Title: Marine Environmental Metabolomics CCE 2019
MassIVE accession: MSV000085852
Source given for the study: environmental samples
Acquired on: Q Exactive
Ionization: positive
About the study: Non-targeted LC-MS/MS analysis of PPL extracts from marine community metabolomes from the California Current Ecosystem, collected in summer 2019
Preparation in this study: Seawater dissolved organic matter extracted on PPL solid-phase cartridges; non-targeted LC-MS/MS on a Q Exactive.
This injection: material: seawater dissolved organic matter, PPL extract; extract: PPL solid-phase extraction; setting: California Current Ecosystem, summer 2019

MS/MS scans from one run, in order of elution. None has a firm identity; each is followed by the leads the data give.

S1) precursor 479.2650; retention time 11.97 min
[389.305, 6], [397.310, 10], [399.308, 100] (C21H44NaO5+ (SO3 lost)), [429.336, 13].
What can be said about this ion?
Tentatively CCCCCCCCCCCCCOCCOCCOCCOCCOS(=O)(=O)O or a related isomer (C21H44O8S, [M+Na]+). Likely class: Organic sulfuric acids and derivatives. This ion alone may not settle the call. Confidence 0.57.

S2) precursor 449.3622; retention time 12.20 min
[81.071, 35] (C6H9+), [83.086, 17] (C6H11+), [93.070, 16] (C7H9+), [95.086, 53] (C7H11+), [97.102, 16] (C7H13+), [105.070, 22] (C8H9+), [107.086, 30] (C8H11+), [109.101, 32] (C8H13+), [119.086, 23] (C9H11+), [121.101, 23] (C9H13+), [123.117, 20] (C9H15+), [131.085, 20] (C10H11+), [133.101, 24] (C10H13+), [135.117, 17] (C10H15+), [145.101, 29] (C11H13+), [147.117, 21] (C11H15+), [149.133, 14] (C11H17+), [159.117, 24] (C12H15+), [173.133, 17] (C13H17+), [187.148, 16] (C14H19+), [205.122, 24], [313.289, 17], [315.304, 35], [339.304, 26], [369.298, 100], [381.315, 15], [413.341, 66], [431.355, 20].
What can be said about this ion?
The ion is C28H49O4+. Confidence 0.99.

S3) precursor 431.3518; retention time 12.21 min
[81.071, 25] (C6H9+), [83.086, 10] (C6H11+), [90.977, 100], [91.055, 11] (C7H7+), [93.071, 14] (C7H9+), [95.086, 35] (C7H11+), [105.070, 12] (C8H9+), [107.086, 27] (C8H11+), [109.102, 19] (C8H13+), [111.117, 12] (C8H15+), [119.086, 13] (C9H11+), [121.102, 12] (C9H13+), [123.117, 12] (C9H15+), [131.086, 18] (C10H11+), [133.102, 18] (C10H13+), [145.102, 25] (C11H13+), [147.117, 24] (C11H15+), [158.964, 72], [159.117, 24] (C12H15+), [189.164, 11] (C14H21+), [205.123, 20] (C13H17O2+), [219.210, 11], [226.952, 47], [311.296, 10] (C20H39O2+ (C8H8O lost)), [312.297, 32], [315.306, 20] (C23H39+ (C5H8O3 lost)), [339.305, 18] (C25H39+ (C3H8O3 lost)), [413.343, 43] (C28H45O2+ (H2O lost)).
Annotation?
The ion is C28H47O3+. This ion alone may not settle the call. Confidence 0.97.

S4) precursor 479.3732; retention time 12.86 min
[81.071, 20] (C6H9+), [83.086, 9] (C6H11+), [95.086, 22] (C7H11+), [105.070, 9] (C8H9+), [107.050, 15] (C7H7O+), [109.101, 13] (C8H13+), [119.086, 8] (C9H11+), [133.101, 10] (C10H13+), [143.086, 9] (C11H11+), [145.101, 12] (C11H13+), [147.117, 9] (C11H15+), [157.101, 9] (C12H13+), [171.080, 13] (C12H11O+), [183.102, 9] (C10H15O3+), [189.091, 14] (C12H13O2+), [203.107, 17] (C13H15O2+), [273.258, 19] (C20H33+), [285.185, 11], [297.257, 10], [315.268, 14], [369.315, 9] (C26H41O+ (C3H10O4 lost)), [379.299, 17], [387.326, 11] (C26H43O2+ (C3H8O3 lost)), [389.305, 40], [397.310, 79] (C27H41O2+ (C2H10O3 lost)), [411.325, 23], [429.336, 100], [447.347, 14] (C28H47O4+ (CH4O lost)).
Best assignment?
Likely formula C29H50O5 ([M+H]+, ion C29H51O5+). Confidence 0.96.

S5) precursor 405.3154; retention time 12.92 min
[83.086, 15] (C6H11+), [171.081, 16] (C12H11O+), [173.096, 100] (C12H13O+), [267.175, 31] (C19H23O+ (C10H18 lost)), [328.014, 11], [405.316, 18] (C29H41O+ precursor).
What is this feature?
Best ion formula, uncertain: C29H41O+. Likely class: Steroids and steroid derivatives. Confidence 0.71.

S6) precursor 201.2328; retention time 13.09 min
[115.980, 7], [128.144, 100] (C8H18N+ (C4H11N lost)), [131.974, 31], [149.985, 11], [159.969, 10], [177.980, 5].
Best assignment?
Likely formula C12H28N2 ([M+H]+, ion C12H29N2+). Likely class: Organonitrogen compounds. Confidence 0.80.
Structure candidates for C12H28N2 [M+H]+, most likely first: 0.10 N,N,N',N'-tetraethylbutane-1,4-diamine, CCN(CC)CCCCN(CC)CC; 0.90 not listed
